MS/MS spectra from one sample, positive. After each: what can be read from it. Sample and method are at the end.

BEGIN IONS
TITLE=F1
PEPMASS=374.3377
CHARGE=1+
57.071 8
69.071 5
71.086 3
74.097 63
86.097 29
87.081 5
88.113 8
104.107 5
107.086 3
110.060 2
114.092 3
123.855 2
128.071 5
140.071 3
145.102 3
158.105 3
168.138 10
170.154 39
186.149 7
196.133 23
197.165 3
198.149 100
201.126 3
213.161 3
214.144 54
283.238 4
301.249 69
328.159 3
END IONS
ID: By mass alone: 168.138 C10H18NO+, 128.071 C6H10NO2+, 104.107 C5H14NO+, 88.113 C5H14N+, 87.081 C5H11O+, 86.097 C5H12N+, 74.097 C4H12N+, 69.071 C5H9+. Commonly read as 86.097 (leucine or isoleucine immonium), though other structures fit. Ranked ion formulas (unconfirmed): C20H44N3O3+ (70% of fragment height). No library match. Retention time: 4.9 min.

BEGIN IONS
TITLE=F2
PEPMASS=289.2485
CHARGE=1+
57.071 11 C4H9+
74.097 100 C4H12N+
88.113 4
145.101 2
157.101 2
170.154 25 C10H20NO+
198.149 53
216.159 10 C11H22NO3+ (loss of C4H11N)
229.122 3
243.138 2
END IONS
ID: Best ion formula, uncertain: C15H33N2O3+. Confidence 0.64. Retention time: 4.9 min.

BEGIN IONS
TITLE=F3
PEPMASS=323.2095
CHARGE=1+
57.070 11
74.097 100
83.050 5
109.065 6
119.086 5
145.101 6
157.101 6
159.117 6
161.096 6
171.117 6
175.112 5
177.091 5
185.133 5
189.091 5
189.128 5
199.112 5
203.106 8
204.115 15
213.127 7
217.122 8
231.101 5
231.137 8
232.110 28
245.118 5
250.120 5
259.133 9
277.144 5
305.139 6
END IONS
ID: By mass alone: 171.117 C13H15+, 159.117 C12H15+, 157.101 C12H13+, 145.101 C11H13+, 119.086 C9H11+, 109.065 C7H9O+, 74.097 C4H12N+, 57.070 C4H9+. No formula scored well. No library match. Retention time: 4.9 min.

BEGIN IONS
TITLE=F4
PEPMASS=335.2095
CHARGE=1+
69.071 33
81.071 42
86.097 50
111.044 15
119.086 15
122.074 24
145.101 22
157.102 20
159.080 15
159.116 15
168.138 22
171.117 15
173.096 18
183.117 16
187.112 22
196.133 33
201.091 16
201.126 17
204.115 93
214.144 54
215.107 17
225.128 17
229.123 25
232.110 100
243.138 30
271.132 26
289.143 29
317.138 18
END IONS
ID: Reads as calcium adduct ion (CaC13H33N3O4+). Confidence 0.56. Retention time: 5.0 min.

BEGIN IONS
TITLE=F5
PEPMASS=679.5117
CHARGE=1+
55.055 4 C4H7+
83.086 7 C6H11+
100.076 2
100.112 64 C6H14N+
111.044 5 C6H7O2+
127.087 3 C6H11N2O+
128.071 8 C6H10NO2+
139.087 7 C7H11N2O+
140.071 4 C7H10NO2+
182.154 22 C11H20NO+
209.165 52 C12H21N2O+
210.149 60 C12H20NO2+
226.191 10 C12H24N3O+
227.175 6 C12H23N2O2+
228.159 7 C12H22NO3+
309.254 4 C18H33N2O2+
326.280 12
336.228 12 C16H28N6O2+•
337.213 4 C18H29N2O4+
343.306 4
435.333 9
436.317 4 C24H42N3O4+
452.359 8 C24H46N5O3+
453.344 4 C24H45N4O4+
552.450 5 C30H58N5O4+
562.395 3
661.501 25 C36H65N6O5+ (loss of H2O)
679.511 100 precursor
END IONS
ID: [M+H]+ of C36H66N6O6; a weak lead is O=C1CCCCC(=O)NCCCCCCNC(=O)CCCCC(=O)NCCCCCCNC(=O)CCCCC(=O)NCCCCCCN1 or something close to it. Class: Lactams. Confidence 0.51. Retention time: 5.0 min.
Chance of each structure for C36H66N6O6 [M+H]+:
- 35% O=C1CCCCC(=O)NCCCCCCNC(=O)CCCCC(=O)NCCCCCCNC(=O)CCCCC(=O)NCCCCCCN1
- 65% other

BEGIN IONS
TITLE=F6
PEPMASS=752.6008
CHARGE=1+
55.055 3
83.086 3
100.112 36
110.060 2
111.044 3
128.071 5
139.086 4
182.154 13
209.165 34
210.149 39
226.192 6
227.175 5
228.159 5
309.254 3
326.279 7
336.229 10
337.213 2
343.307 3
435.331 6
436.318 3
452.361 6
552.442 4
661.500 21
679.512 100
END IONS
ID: By mass alone: 128.071 C6H10NO2+, 100.112 C6H14N+. No formula scored well. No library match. Retention time: 5.0 min.

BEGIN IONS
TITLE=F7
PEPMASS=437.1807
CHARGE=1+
74.097 100
75.100 13
83.050 14 C5H7O+
93.070 11 C7H9+
107.086 11 C8H11+
109.065 12 C7H9O+
135.080 11 C9H11O+
137.060 11 C8H9O2+
157.101 13 C12H13+
163.075 11 C10H11O2+
173.096 13 C12H13O+
189.091 11 C12H13O2+
197.096 13 C14H13O+
201.091 11 C13H13O2+
203.106 13
213.127 13
215.106 11 C14H15O2+
227.108 10 C15H15O2+
229.123 10 C15H17O2+
241.123 10 C16H17O2+
269.118 11 C17H17O3+
285.148 10
295.132 10
313.144 12 C19H21O4+
327.159 12
341.139 12 C20H21O5+ (loss of C2H8O4)
359.149 12 C20H23O6+ (loss of C2H6O3)
373.167 17 C21H25O6+ (loss of CH2O2 + H2O)
END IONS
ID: Best ion formula, uncertain: C22H29O9+. Confidence 0.73. Retention time: 5.0 min.
Chance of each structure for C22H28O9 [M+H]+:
- 38% holocanthone, CC(=O)OC1C(=O)OC2CC3C(C)=CC(=O)C(O)C3(C)C3C4(O)OCC23C1C(C)C4O
- 62% other

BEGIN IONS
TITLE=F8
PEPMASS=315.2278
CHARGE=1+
71.086 5 C5H11+
74.097 5 C4H12N+
83.050 3
85.065 4
88.113 13 C5H14N+
100.076 100 C5H10NO+
101.060 7 C5H9O2+
169.102 3
170.119 3
170.154 56 C10H20NO+
171.117 3
183.116 5
192.102 4
195.117 3
197.132 3
198.149 75 C11H20NO2+
199.112 3
200.128 5 C10H18NO3+
209.133 3
211.112 3
213.091 3
227.107 5
227.143 3
241.123 5
255.138 3
269.117 4
269.154 7
315.228 5 precursor
END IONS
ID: Ion C16H31N2O4+, likely [M+H]+ of C16H30N2O4; structure open. Confidence 0.89. Retention time: 5.0 min.

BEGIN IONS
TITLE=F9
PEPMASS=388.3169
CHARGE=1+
57.070 9 C4H9+
69.034 2
74.097 100 C4H12N+
85.993 2
100.076 30 C5H10NO+
114.092 3
119.086 3
123.080 3
125.059 3
131.085 3
133.101 3
135.117 3
143.086 3
170.154 11 C10H20NO+
198.150 22 C11H20NO2+
215.107 3
218.897 5
218.923 8
315.226 10
342.136 3
370.167 3
END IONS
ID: Best ion formula, uncertain: C20H42N3O4+. Confidence 0.54. Retention time: 5.0 min.

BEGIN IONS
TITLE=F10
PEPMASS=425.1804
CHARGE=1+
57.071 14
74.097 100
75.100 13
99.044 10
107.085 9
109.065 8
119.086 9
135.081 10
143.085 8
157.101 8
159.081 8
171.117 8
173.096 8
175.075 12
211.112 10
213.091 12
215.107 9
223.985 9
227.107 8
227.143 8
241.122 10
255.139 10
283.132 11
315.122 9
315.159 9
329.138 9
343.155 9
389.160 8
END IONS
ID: Best ion formula, uncertain: C21H29O9+. Some main peaks are unassigned, so the spectrum may be mixed. Retention time: 5.0 min.

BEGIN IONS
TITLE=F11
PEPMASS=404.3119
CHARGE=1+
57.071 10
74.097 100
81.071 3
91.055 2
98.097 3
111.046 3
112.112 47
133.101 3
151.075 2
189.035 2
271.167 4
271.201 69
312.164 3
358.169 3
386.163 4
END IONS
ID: By mass alone: 112.112 C7H14N+, 74.097 C4H12N+. No formula scored well. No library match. Retention time: 5.0 min.

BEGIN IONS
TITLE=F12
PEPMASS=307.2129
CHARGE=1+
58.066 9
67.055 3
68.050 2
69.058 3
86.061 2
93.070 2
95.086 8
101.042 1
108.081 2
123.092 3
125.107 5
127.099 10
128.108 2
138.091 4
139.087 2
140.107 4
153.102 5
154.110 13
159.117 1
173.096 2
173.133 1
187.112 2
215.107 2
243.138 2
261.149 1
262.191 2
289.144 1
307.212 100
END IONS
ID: Possibly a dimer of the ion at 154.110. Neutral losses: CH3NO to 262.191. By mass alone: 173.133 C13H17+, 153.102 C8H13N2O+, 140.107 C8H14NO+, 139.087 C7H11N2O+, 138.091 C8H12NO+, 128.108 C7H14NO+, 125.107 C7H13N2+, 123.092 C7H11N2+, 108.081 C7H10N+, 95.086 C7H11+, 93.070 C7H9+, 86.061 C4H8NO+, 68.050 C4H6N+, 67.055 C5H7+. No formula scored well. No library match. Retention time: 5.1 min.

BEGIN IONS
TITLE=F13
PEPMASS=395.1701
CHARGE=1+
57.070 19 C4H9+
74.097 100
83.049 23 C5H7O+
107.085 20 C8H11+
109.065 22 C7H9O+
123.080 23 C8H11O+
131.085 18 C10H11+
135.080 18 C9H11O+
157.101 18 C12H13+
161.096 19 C11H13O+
169.101 17 C13H13+
171.117 18 C13H15+
173.096 21 C12H13O+
185.096 17 C13H13O+
187.112 18 C13H15O+
189.091 17 C12H13O2+
211.112 22 C15H15O+
217.056 65
229.121 23
239.143 17
271.132 23
285.112 17 C17H17O4+
285.148 21
313.142 25
331.154 36 C19H23O5+ (loss of CH2O2 + H2O)
359.148 17
377.159 27
395.169 21 precursor
END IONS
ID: Ion C20H27O8+, likely [M+H]+ of C20H26O8; structure open. Confidence 0.92. Retention time: 5.1 min.
Chance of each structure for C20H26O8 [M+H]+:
- 13% Glaucarubolone, CC1=CC(=O)C(O)C2(C)C1CC1OC(=O)C(O)C3C(C)C(O)C4(O)OCC13C42
- 3% CC1=CC(=O)CC2(C)C1CC1OC(=O)C(O)C3(O)C4(C)OCC13C2C(O)C4O
- 84% other

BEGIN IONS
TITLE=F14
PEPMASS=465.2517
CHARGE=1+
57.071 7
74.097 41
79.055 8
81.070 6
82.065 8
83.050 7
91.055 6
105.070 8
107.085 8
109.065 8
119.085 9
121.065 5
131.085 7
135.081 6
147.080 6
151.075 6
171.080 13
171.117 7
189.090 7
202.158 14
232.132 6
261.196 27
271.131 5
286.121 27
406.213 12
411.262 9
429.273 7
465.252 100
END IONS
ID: By mass alone: 171.117 C13H15+, 147.080 C10H11O+, 135.081 C9H11O+, 131.085 C10H11+, 121.065 C8H9O+, 119.085 C9H11+, 109.065 C7H9O+, 107.085 C8H11+, 91.055 C7H7+, 83.050 C5H7O+, 82.065 C5H8N+, 81.070 C6H9+, 79.055 C6H7+, 74.097 C4H12N+, 57.071 C4H9+. No formula scored well. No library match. Retention time: 5.1 min.

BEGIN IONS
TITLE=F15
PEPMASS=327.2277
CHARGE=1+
71.086 7 C5H11+
85.065 8 C5H9O+
88.113 15 C5H14N+
95.050 14 C6H7O+
111.045 9 C6H7O2+
112.076 22 C6H10NO+
113.060 7 C6H9O2+
119.085 7 C9H11+
121.101 8 C9H13+
130.086 7 C6H12NO2+
133.101 7 C10H13+
140.071 8 C7H10NO2+
145.101 8 C11H13+
157.101 7 C12H13+
161.096 9 C11H13O+
170.154 80 C10H20NO+
194.117 8 C11H16NO2+
198.149 100 C11H20NO2+
211.111 7
212.128 7
222.113 10
239.141 8
240.123 38 C12H18NO4+ (loss of C5H13N)
253.158 9
281.156 12
283.169 11
299.164 7
327.225 13 precursor
END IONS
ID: Ion C17H31N2O4+, likely [M+H]+ of C17H30N2O4; structure open. Confidence 0.83. Retention time: 5.1 min.

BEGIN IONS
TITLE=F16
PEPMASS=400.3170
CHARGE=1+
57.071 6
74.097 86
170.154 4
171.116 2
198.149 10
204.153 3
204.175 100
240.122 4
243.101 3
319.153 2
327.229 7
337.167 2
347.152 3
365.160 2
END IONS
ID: Ranked ion formulas (unconfirmed): C21H42N3O4+ (56% of fragment height). The first would be C21H41N3O4 as [M+H]+. If C21H42N3O4+: peaks explained: 327.229 C17H31N2O4+, 204.175 C14H22N+, 198.149 C11H20NO2+, 74.097 C4H12N+, 57.071 C4H9+. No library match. Retention time: 5.1 min.

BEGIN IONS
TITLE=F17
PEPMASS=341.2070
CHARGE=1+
55.055 11 C4H7+
69.071 11 C5H9+
71.086 11 C5H11+
74.097 13 C4H12N+
83.050 12 C5H7O+
83.086 42 C6H11+
85.066 12 C5H9O+
88.113 28 C5H14N+
89.116 11
100.040 100 C4H6NO2+
107.086 11 C8H11+
111.044 24 C6H7O2+
114.092 31 C6H12NO+
115.095 13
119.086 10 C9H11+
133.101 10 C10H13+
157.101 11 C12H13+
159.080 11 C11H11O+
170.154 55 C10H20NO+
171.158 64
182.118 96 C10H16NO2+
198.149 71 C11H20NO2+
198.168 10
199.153 79
281.186 45
295.133 11
309.180 48
323.127 11
END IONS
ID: Ion C17H29N2O5+, likely [M+H]+ of C17H28N2O5; structure open. A better scan would help confirm this. Confidence 0.78. Retention time: 5.1 min.

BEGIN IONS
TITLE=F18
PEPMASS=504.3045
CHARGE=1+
57.070 10 C4H9+
74.097 100 C4H12N+
131.085 4
175.112 3
224.846 3
237.123 3
303.333 6
376.255 11
504.303 56 precursor
END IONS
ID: Best ion formula, uncertain: C25H43N3NaO6+. This ion alone may not settle the call. Confidence 0.82. Retention time: 5.1 min.

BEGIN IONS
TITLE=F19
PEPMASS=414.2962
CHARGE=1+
57.071 12 C4H9+
59.050 4 C3H7O+
69.034 2
74.097 100 C4H12N+
83.050 3
89.060 5
95.050 9 C6H7O+
95.086 5 C7H11+
97.065 9 C6H9O+
100.040 4
107.086 2
109.065 3
114.092 4
125.060 7 C7H9O2+
137.096 4
143.071 3
151.076 2
155.069 3
156.138 3
165.091 11 C10H13O2+
182.117 3
196.170 4 C12H22NO+
201.075 9
241.107 4 C12H17O5+
259.117 2
309.181 5
333.131 2
379.134 3
END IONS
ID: Ion C21H40N3O5+, likely [M+H]+ of C21H39N3O5; structure open. A better scan would help confirm this. Confidence 0.72. Retention time: 5.1 min.

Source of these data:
Source given for the study: environmental samples
Instrument: Q Exactive
Preparation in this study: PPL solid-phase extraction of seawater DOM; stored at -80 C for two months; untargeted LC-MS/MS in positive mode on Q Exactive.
Setting: shipboard incubation experiment
Material: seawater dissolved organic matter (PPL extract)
Method: LC-MS/MS positive mode, Q Exactive
Dataset: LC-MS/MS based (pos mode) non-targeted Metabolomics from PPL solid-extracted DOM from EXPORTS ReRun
Keywords: dom, EXPORTS, Marine Metabolomics
MassIVE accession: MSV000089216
